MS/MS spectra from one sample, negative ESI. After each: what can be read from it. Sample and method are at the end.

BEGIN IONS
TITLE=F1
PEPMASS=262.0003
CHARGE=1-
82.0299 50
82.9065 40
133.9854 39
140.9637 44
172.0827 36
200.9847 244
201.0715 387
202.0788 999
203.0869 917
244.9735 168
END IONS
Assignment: Mass differences fit NH3 to 244.9735. No formula scored well. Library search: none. It comes off at 276 s. Collision energy 40.

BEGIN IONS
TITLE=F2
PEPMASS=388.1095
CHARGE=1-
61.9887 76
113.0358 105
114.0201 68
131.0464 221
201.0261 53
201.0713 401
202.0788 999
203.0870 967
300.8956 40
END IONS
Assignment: Small ions: 114.0201 C4H4NO3-, 113.0358 C4H5N2O2-. No formula scored well. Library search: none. It comes off at 276 s. Collision energy 40.

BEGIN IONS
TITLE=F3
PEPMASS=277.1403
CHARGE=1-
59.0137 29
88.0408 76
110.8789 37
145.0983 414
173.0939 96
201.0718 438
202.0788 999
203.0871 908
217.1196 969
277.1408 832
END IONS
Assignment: Mass differences fit C2H4O2 to 217.1196, C5H8O4 to 145.0983. Small ions: 145.0983 C6H13N2O2-, 88.0408 C3H6NO2-. No formula scored well. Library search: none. It comes off at 276 s. Collision energy 40.

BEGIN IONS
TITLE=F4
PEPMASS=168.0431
72.0094 33
78.9591 999 O3P- (C4H11NO lost)
151.0516 73
168.0437 57 precursor
END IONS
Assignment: Likely formula C4H12NO4P ([M-H]-, ion C4H11NO4P-). It comes off at 277 s. Collision energy 40.
Ranked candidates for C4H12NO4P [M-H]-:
- Demanyl phosphate, CN(C)CCOP(=O)(O)O 14%
- other 86%

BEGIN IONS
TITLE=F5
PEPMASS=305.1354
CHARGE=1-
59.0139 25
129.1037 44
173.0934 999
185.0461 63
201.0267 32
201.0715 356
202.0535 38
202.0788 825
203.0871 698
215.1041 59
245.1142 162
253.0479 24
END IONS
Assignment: Mass differences fit C2H4O2 to 245.1142, C5H8O4 to 173.0934. Small ions: 173.0934 C7H13N2O3-. No formula scored well. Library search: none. It comes off at 277 s. Collision energy 40.

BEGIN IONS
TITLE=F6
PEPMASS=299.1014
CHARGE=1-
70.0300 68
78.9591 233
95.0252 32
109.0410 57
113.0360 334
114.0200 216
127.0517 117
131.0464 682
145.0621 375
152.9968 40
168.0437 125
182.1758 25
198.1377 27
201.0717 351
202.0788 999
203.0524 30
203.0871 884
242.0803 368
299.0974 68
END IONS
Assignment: Small ions: 145.0621 C5H9N2O3-, 127.0517 C5H7N2O2-, 114.0200 C4H4NO3-, 113.0360 C4H5N2O2-, 109.0410 C5H5N2O-, 70.0300 C3H4NO-. No formula scored well. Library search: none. It comes off at 277 s. Collision energy 40.

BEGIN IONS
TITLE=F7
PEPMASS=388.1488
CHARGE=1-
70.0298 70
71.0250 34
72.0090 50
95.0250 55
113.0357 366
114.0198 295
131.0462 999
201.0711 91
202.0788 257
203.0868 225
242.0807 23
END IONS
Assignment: Small ions: 114.0198 C4H4NO3-, 113.0357 C4H5N2O2-, 95.0250 C4H3N2O-, 70.0298 C3H4NO-. No formula scored well. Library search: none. It comes off at 278 s. Collision energy 40.

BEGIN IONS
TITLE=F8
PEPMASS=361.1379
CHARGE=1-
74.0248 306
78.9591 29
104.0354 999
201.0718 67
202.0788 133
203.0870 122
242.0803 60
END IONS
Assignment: Small ions: 104.0354 C3H6NO3-, 74.0248 C2H4NO2-. Candidate ion formulas, none certain: C11H26N2O9P-, score 0.10. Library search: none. It comes off at 278 s. Collision energy 40.

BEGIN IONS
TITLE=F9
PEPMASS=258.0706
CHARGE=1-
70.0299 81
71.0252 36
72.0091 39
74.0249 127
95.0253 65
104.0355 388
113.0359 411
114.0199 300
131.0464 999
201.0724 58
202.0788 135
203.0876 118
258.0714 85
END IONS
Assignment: Small ions: 114.0199 C4H4NO3-, 113.0359 C4H5N2O2-, 104.0355 C3H6NO3-, 95.0253 C4H3N2O-, 74.0249 C2H4NO2-, 70.0299 C3H4NO-. No formula scored well. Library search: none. It comes off at 279 s. Collision energy 40.

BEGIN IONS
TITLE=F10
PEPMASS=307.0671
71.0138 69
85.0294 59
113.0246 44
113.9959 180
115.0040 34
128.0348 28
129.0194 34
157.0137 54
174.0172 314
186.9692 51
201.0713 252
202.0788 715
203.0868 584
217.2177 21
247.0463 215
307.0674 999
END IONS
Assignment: Mass differences fit C2H4O2 to 247.0463. Small ions: 113.0246 C5H5O3-, 85.0294 C4H5O2-, 71.0138 C3H3O2-. No formula scored well. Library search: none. It comes off at 280 s. Collision energy 40.

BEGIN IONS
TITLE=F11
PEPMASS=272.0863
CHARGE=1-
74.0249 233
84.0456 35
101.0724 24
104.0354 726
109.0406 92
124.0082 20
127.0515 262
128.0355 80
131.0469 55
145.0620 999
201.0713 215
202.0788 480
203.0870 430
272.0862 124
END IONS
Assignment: Small ions: 145.0620 C5H9N2O3-, 128.0355 C5H6NO3-, 127.0515 C5H7N2O2-, 109.0406 C5H5N2O-, 104.0354 C3H6NO3-, 74.0249 C2H4NO2-. No formula scored well. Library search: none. It comes off at 280 s. Collision energy 40.

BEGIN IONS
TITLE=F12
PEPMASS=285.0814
59.0140 31
70.0301 76 C3H4NO-
71.0253 49 C2H3N2O-
72.0091 42 C2H2NO2-
78.9593 66
95.0253 54 C4H3N2O- (C6H10N2O5 lost)
113.0359 431 C4H5N2O2- (C6H8N2O4 lost)
114.0197 268 C4H4NO3- (C6H9N3O3 lost)
131.0464 999 C4H7N2O3- (C6H6N2O3 lost)
153.1806 24
201.0251 27
201.0722 287
202.0788 720
203.0871 657
285.0834 108 precursor
END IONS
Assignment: Best ion formula, uncertain: C10H13N4O6-. It comes off at 280 s. Collision energy 40.

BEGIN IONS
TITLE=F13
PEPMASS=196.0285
59.0140 152 C2H3O2- acetate or sugar cross-ring ion
60.0173 100
71.9763 61
75.0089 539 C2H3O3- (C3H7NO2S lost)
76.0121 262
79.9575 775
86.0330 95
108.9969 161 C2H5O3S- (C3H5NO2 lost)
124.0076 999 C2H6NO3S- taurine
130.0229 91
152.0391 163 C4H10NO3S- (CO2 lost)
178.0440 90
185.0833 53
196.0294 496 precursor
END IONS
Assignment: [M-H]- of C5H11NO5S, probably Tauropine, CC(NCCS(=O)(=O)O)C(=O)O. It comes off at 281 s. Collision energy 40.
Ranked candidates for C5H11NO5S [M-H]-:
- Tauropine, CC(NCCS(=O)(=O)O)C(=O)O 74%
- other 26%

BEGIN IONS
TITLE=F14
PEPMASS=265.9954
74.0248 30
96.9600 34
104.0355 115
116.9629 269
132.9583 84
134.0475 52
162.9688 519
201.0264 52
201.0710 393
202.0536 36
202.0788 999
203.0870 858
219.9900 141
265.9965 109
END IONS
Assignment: Mass differences fit CH2O2 to 219.9900. No formula scored well. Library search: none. It comes off at 281 s. Collision energy 40.

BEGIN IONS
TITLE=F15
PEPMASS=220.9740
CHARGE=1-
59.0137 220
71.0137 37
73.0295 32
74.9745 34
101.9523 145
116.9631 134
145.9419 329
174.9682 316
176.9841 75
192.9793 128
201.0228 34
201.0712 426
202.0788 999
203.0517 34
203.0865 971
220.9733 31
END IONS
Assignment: Mass differences fit CO to 192.9793, CH2O2 to 174.9682, C2H5NO2 to 145.9419. No formula scored well. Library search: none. It comes off at 282 s. Collision energy 40.

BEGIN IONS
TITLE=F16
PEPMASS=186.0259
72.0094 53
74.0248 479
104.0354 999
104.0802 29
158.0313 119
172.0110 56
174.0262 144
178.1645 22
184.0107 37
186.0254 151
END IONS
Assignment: Mass differences fit CO to 158.0313. Candidate ion formulas, none certain: C4H12NO3S2-, score 0.60. Assuming C4H12NO3S2-: fragment formulas: 172.0110 C3H10NO3S2-, 104.0354 C3H6NO3-, 74.0248 C2H4NO2-, 72.0094 C2H2NO2-. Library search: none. It comes off at 282 s. Collision energy 40.

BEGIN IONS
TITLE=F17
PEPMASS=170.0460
71.0501 170 C4H7O- (C3HNO3 lost)
85.2144 71
98.0611 999 C5H8NO- (C2O3 lost)
106.3464 77
134.2020 71
END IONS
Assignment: Likely formula C7H9NO4 ([M-H]-, ion C7H8NO4-). It comes off at 282 s. Collision energy 40.

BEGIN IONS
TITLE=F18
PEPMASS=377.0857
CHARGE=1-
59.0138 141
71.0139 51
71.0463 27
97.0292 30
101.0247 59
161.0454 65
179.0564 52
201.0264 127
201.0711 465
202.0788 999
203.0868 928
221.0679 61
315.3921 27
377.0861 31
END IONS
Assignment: Small ions: 161.0454 C6H9O5-, 101.0247 C4H5O3-, 71.0139 C3H3O2-, 59.0138 C2H3O2-. No formula scored well. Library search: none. It comes off at 282 s. Collision energy 40.

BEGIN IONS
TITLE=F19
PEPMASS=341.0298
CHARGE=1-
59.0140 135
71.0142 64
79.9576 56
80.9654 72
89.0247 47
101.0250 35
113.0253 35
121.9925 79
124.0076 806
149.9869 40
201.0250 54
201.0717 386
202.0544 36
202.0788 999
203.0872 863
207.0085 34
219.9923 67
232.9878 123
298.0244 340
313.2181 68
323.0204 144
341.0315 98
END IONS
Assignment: Mass differences fit H2O to 323.0204, HNCO to 298.0244. Small ions: 71.0142 C3H3O2-, 59.0140 C2H3O2-. No formula scored well. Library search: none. It comes off at 283 s. Collision energy 40.

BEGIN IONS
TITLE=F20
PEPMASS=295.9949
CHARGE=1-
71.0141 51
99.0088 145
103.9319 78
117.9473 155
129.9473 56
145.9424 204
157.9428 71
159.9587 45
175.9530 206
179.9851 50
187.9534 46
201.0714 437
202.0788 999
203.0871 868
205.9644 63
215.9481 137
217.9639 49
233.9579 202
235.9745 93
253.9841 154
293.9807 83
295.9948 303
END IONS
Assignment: Mass differences fit C2H2O to 253.9841. Small ions: 99.0088 C4H3O3-, 71.0141 C3H3O2-. No formula scored well. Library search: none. It comes off at 284 s. Collision energy 40.

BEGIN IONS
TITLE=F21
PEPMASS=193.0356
59.0139 999 C2H3O2- (C4H6O5 lost)
64.9705 140
71.0142 489 C3H3O2- (C3H6O5 lost)
72.9934 861 C2HO3- (C4H8O4 lost)
73.0297 167 C3H5O2- (C3H4O5 lost)
79.9577 537
85.0298 262 C4H5O2- (C2H4O5 lost)
89.0251 232 C3H5O3- (C3H4O4 lost)
90.1166 156
103.0038 165 C3H3O4- (C3H6O3 lost)
113.0246 360 C5H5O3- (CH4O4 lost)
133.9686 176
END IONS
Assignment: Tentatively 2,3,4,5-tetrahydroxy-6-oxohexanoic acid, O=CC(O)C(O)C(O)C(O)C(=O)O or a related isomer (C6H10O7, [M-H]-). Class: Organooxygen compounds. It comes off at 284 s. Collision energy 40.
Ranked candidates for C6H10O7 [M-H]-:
- 2,3,4,5-tetrahydroxy-6-oxohexanoic acid, O=CC(O)C(O)C(O)C(O)C(=O)O 48%
- Glucuronic acid, O=C(O)C1OC(O)C(O)C(O)C1O 14%
- other 38%

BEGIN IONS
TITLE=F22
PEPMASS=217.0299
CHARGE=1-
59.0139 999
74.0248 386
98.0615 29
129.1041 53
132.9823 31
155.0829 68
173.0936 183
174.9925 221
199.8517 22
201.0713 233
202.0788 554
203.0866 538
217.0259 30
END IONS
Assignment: Small ions: 74.0248 C2H4NO2-, 59.0139 C2H3O2-. No formula scored well. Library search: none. It comes off at 285 s. Collision energy 40.

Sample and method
MS platform: Thermo Orbitrap Exploris 120
Preparation in this study: Colon (25 mg) homogenised in cold 80% methanol, dried, reconstituted; HILIC ( Premier ZHILIC) on Orbitrap Exploris 120, negative ESI, m/z 70-1050, pooled QC runs.
Sample: run type: pooled QC; chromatography: HILIC; Premier ZHILIC column (2.1 × 100 mm, 1.7 μm); material: Colon
Study: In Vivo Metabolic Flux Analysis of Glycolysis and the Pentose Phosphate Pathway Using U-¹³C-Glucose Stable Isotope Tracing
